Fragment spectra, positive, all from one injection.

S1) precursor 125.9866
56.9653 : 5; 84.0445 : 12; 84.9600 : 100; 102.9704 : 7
Reads as calcium adduct ion (CaC3H4NO2+). Retention time: 6.1 min.

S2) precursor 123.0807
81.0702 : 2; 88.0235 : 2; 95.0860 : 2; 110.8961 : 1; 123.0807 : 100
Composition C8H11O+; not identified further. Retention time: 6.6 min.
Structure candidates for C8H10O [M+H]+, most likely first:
  4,4-dimethyl-5-methylidenecyclopent-2-en-1-one, C=C1C(=O)C=CC1(C)C, p=0.07
  2,5-dimethyl-4-methylidenecyclopent-2-en-1-one, C=C1C=C(C)C(=O)C1C, p=0.04
  3-ethyl-4-methylcyclopenta-2,4-dien-1-one, CCC1=CC(=O)C=C1C, p=0.03
  other, p=0.86
Peaks:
  m/z 123.0807 C8H11O+ precursor
  m/z 95.0860 C7H11+ (CO lost)
  m/z 81.0702 C6H9+ (C2H2O lost)

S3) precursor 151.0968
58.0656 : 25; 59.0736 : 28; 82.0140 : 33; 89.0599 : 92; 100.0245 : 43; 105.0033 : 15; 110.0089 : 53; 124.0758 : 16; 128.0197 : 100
Composition C6H15O4+; not identified further. Much of the strong signal is not assigned to this ion. Retention time: 6.8 min.

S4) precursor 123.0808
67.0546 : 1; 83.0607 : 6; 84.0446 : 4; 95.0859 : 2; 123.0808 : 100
Ion formula probably C8H11O+. Retention time: 6.2 min.

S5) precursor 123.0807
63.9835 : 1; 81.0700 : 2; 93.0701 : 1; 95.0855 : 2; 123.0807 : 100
C8H11O+; most likely C8H10O as [M+H]+. No structure assigned. Retention time: 6.9 min.
Structure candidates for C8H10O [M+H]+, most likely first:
  bicyclo[4.1.0]hept-2-ene-7-carbaldehyde, O=CC1C2C=CCCC12, p=0.07
  2-methylcyclohexa-2,5-diene-1-carbaldehyde, CC1=CCC=CC1C=O, p=0.04
  5-methylbicyclo[2.2.1]hept-5-en-2-one, CC1=CC2CC1CC2=O, p=0.03
  other, p=0.86
Peaks:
  m/z 123.0807 C8H11O+ precursor
  m/z 95.0855 C7H11+ (CO lost)
  m/z 93.0701 C7H9+ (CH2O lost)
  m/z 81.0700 C6H9+ (C2H2O lost)

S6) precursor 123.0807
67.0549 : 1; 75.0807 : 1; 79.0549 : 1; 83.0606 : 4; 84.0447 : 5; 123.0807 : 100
Ion formula probably C8H11O+. Retention time: 6.3 min.

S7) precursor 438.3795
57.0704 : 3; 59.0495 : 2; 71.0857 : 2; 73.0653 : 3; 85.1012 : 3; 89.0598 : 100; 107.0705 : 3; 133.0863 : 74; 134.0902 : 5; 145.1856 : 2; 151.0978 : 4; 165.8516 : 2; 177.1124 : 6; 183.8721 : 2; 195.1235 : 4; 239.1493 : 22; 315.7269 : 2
C23H52NO6+; most likely C23H48O6 as [M+NH4]+. No structure assigned. Class: Organooxygen compounds. Retention time: 6.8 min.
Structure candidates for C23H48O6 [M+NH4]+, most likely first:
  2-[2-[2-[2-(2-tridecoxyethoxy)ethoxy]ethoxy]ethoxy]ethanol, CCCCCCCCCCCCCOCCOCCOCCOCCOCCO, p=0.20
  CCCCCCCCCCCC(C)OCCOCCOCCOCCOCCO (in silico), p=0.11
  other, p=0.69
Peaks:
  m/z 239.1493 C10H23O6+

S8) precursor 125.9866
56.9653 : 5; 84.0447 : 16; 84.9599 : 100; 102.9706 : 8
Reads as calcium adduct ion (CaC3H4NO2+). Retention time: 6.3 min.

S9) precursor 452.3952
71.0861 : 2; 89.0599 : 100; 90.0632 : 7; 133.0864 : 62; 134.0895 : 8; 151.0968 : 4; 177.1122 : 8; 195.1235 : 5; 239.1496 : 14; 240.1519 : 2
Likely CCCCCCCCCCCCCCOCCOCCOCCOCCOCCO or a close isomer (C24H50O6, [M+NH4]+). Class: Organooxygen compounds. Retention time: 7.1 min.
Structure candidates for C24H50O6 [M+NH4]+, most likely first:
  CCCCCCCCCCCCCCOCCOCCOCCOCCOCCO, p=0.73
  other, p=0.27
Peaks:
  m/z 239.1496 C10H23O6+
  m/z 195.1235 C8H19O5+
  m/z 151.0968 C6H15O4+

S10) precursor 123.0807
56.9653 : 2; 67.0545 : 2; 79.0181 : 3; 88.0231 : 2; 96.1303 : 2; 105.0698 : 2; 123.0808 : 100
[M+H]+ of C8H10O; best candidate, uncertain: 2-Phenylethanol, OCCc1ccccc1. Retention time: 6.2 min.
Structure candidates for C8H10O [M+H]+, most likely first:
  2-Phenylethanol, OCCc1ccccc1, p=0.52
  4-Methylbenzyl alcohol, Cc1ccc(CO)cc1, p=0.04
  2-prop-2-enylcyclopent-2-en-1-one, C=CCC1=CCCC1=O, p=0.04
  3-methylbenzyl alcohol, Cc1cccc(CO)c1, p=0.04
  other, p=0.36
Peaks:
  m/z 123.0808 C8H11O+ precursor
  m/z 105.0698 C8H9+ (H2O lost)
  m/z 79.0181 C5H3O+ (C3H8 lost)
  m/z 67.0545 C5H7+ (C3H4O lost)

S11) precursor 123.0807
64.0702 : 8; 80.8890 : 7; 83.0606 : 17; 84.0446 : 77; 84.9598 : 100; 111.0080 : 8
Composition C8H11O+; not identified further. A better scan would help confirm this. Much of the strong signal is not assigned to this ion. Retention time: 6.7 min.

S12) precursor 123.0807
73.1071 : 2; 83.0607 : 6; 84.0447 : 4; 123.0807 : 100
C8H11O+; most likely C8H10O as [M+H]+. No structure assigned. Retention time: 6.6 min.

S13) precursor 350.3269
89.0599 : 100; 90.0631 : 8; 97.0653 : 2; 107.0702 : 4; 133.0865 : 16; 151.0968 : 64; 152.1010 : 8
Tentatively 2-[2-(2-tridecoxyethoxy)ethoxy]ethanol, CCCCCCCCCCCCCOCCOCCOCCO or a related isomer (C19H40O4, [M+NH4]+). Class: Organooxygen compounds. Retention time: 6.8 min.
Structure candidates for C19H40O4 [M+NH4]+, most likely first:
  2-[2-(2-tridecoxyethoxy)ethoxy]ethanol, CCCCCCCCCCCCCOCCOCCOCCO, p=0.50
  2-[2-(2-tridecan-2-yloxyethoxy)ethoxy]ethanol, CCCCCCCCCCCC(C)OCCOCCOCCO, p=0.09
  other, p=0.41
Peaks:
  m/z 151.0968 C6H15O4+

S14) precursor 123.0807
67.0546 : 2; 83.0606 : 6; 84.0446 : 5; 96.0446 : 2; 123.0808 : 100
Ion formula probably C8H11O+. May be an in-source fragment. Retention time: 6.4 min.

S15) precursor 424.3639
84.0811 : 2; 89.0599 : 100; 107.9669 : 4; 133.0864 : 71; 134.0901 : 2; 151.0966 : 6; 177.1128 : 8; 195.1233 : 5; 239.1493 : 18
Likely Laureth-5, CCCCCCCCCCCCOCCOCCOCCOCCOCCO or a close isomer (C22H46O6, [M+NH4]+). Class: Organooxygen compounds. Retention time: 6.4 min.
Structure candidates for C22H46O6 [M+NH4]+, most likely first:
  Laureth-5, CCCCCCCCCCCCOCCOCCOCCOCCOCCO, p=0.49
  CCCCCCCCCCC(C)OCCOCCOCCOCCOCCO, p=0.17
  CCCCCCCCCC(CC)OCCOCCOCCOCCOCCO, p=0.09
  CCCCCCCC(CCCC)OCCOCCOCCOCCOCCO, p=0.04
  other, p=0.21
Peaks:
  m/z 239.1493 C10H23O6+
  m/z 195.1233 C8H19O5+
  m/z 151.0966 C6H15O4+

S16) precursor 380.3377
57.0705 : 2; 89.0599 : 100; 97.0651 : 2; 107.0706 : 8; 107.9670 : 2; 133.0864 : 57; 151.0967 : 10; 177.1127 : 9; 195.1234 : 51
Tentatively 3,6,9,12-Tetraoxatetracosan-1-ol, CCCCCCCCCCCCOCCOCCOCCOCCO or a related isomer (C20H42O5, [M+NH4]+). Class: Organooxygen compounds. Retention time: 6.4 min.
Structure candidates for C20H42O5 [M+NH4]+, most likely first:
  3,6,9,12-Tetraoxatetracosan-1-ol, CCCCCCCCCCCCOCCOCCOCCOCCO, p=0.69
  2-[2-[2-(2-dodecan-2-yloxyethoxy)ethoxy]ethoxy]ethanol, CCCCCCCCCCC(C)OCCOCCOCCOCCO, p=0.09
  2-[2-[2-(2-dodecan-3-yloxyethoxy)ethoxy]ethoxy]ethanol, CCCCCCCCCC(CC)OCCOCCOCCOCCO, p=0.06
  other, p=0.16
Peaks:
  m/z 195.1234 C8H19O5+
  m/z 151.0967 C6H15O4+
  m/z 107.0706 C4H11O3+

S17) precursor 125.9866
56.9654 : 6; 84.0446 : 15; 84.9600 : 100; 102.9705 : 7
Reads as calcium adduct ion (CaC3H4NO2+). Retention time: 6.2 min.

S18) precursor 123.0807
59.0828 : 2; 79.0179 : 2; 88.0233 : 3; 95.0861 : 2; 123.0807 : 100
Composition C8H11O+; not identified further. May be an in-source fragment. Retention time: 6.8 min.
Peaks:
  m/z 123.0807 C8H11O+ precursor
  m/z 95.0861 C7H11+ (CO lost)
  m/z 79.0179 C5H3O+ (C3H8 lost)

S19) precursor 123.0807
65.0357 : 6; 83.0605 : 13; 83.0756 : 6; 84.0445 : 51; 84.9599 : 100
Composition C8H11O+; not identified further. A better scan would help confirm this. Much of the strong signal is not assigned to this ion. Retention time: 6.6 min.

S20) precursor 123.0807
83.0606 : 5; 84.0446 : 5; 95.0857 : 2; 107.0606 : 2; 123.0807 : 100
Ion formula probably C8H11O+. Retention time: 6.7 min.

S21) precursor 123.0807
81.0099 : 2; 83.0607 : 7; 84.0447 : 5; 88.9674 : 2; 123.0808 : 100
Ion formula probably C8H11O+. May be an in-source fragment. Retention time: 6.8 min.

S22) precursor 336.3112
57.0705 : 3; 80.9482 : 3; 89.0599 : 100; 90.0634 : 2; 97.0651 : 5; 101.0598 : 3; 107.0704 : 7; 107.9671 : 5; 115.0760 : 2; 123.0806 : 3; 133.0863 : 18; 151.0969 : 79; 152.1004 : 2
Likely Triethylene Glycol Monododecyl Ether, CCCCCCCCCCCCOCCOCCOCCO or a close isomer (C18H38O4, [M+NH4]+). Class: Organooxygen compounds. Retention time: 6.4 min.
Structure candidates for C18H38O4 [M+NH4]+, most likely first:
  Triethylene Glycol Monododecyl Ether, CCCCCCCCCCCCOCCOCCOCCO, p=0.77
  2-[2-(2-dodecan-2-yloxyethoxy)ethoxy]ethanol, CCCCCCCCCCC(C)OCCOCCOCCO, p=0.05
  2-[2-(2-dodecan-3-yloxyethoxy)ethoxy]ethanol, CCCCCCCCCC(CC)OCCOCCOCCO, p=0.04
  other, p=0.14
Peaks:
  m/z 151.0969 C6H15O4+
  m/z 107.0704 C4H11O3+
  m/z 97.0651 C6H9O+

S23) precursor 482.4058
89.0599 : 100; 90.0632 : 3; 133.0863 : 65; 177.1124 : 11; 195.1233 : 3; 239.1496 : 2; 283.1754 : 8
C25H56NO7+; most likely C25H52O7 as [M+NH4]+. No structure assigned. Class: Organooxygen compounds. Retention time: 6.7 min.
Structure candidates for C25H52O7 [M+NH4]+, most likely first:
  CCCCCCCCCCCCCOCCOCCOCCOCCOCCOCCO, p=0.27
  CCCCCCCCCCCC(C)OCCOCCOCCOCCOCCOCCO (in silico), p=0.08
  other, p=0.65
Peaks:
  m/z 283.1754 C12H27O7+

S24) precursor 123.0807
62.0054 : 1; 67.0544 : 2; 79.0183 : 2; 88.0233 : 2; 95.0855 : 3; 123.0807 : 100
C8H11O+; most likely C8H10O as [M+H]+. No structure assigned. Retention time: 6.1 min.
Structure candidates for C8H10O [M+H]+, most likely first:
  2-Phenylethanol, OCCc1ccccc1, p=0.22
  2-methylidenehepta-3,6-dienal, C=CCC=CC(=C)C=O, p=0.06
  2-[(E)-but-1-enyl]cycloprop-2-ene-1-carbaldehyde, CCC=CC1=CC1C=O, p=0.03
  other, p=0.69
Peaks:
  m/z 123.0807 C8H11O+ precursor
  m/z 95.0855 C7H11+ (CO lost)
  m/z 79.0183 C5H3O+ (C3H8 lost)
  m/z 67.0544 C5H7+ (C3H4O lost)

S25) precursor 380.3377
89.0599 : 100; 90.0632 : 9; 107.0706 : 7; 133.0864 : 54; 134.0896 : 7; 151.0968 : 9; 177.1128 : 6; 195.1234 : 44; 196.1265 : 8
Tentatively 3,6,9,12-Tetraoxatetracosan-1-ol, CCCCCCCCCCCCOCCOCCOCCOCCO or a related isomer (C20H42O5, [M+NH4]+). Class: Organooxygen compounds. Retention time: 6.4 min.
Structure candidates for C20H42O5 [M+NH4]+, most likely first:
  3,6,9,12-Tetraoxatetracosan-1-ol, CCCCCCCCCCCCOCCOCCOCCOCCO, p=0.69
  2-[2-[2-(2-dodecan-2-yloxyethoxy)ethoxy]ethoxy]ethanol, CCCCCCCCCCC(C)OCCOCCOCCOCCO, p=0.09
  2-[2-[2-(2-dodecan-3-yloxyethoxy)ethoxy]ethoxy]ethanol, CCCCCCCCCC(CC)OCCOCCOCCOCCO, p=0.06
  other, p=0.16
Peaks:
  m/z 195.1234 C8H19O5+
  m/z 151.0968 C6H15O4+
  m/z 107.0706 C4H11O3+

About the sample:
Mass spectrometer: Q Exactive
Study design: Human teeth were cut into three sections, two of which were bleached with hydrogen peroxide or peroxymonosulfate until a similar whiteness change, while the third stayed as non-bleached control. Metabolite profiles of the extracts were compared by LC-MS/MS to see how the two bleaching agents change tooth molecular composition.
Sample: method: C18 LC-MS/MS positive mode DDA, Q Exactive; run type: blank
Data set: phase 3 300 human teeth samples
Keywords: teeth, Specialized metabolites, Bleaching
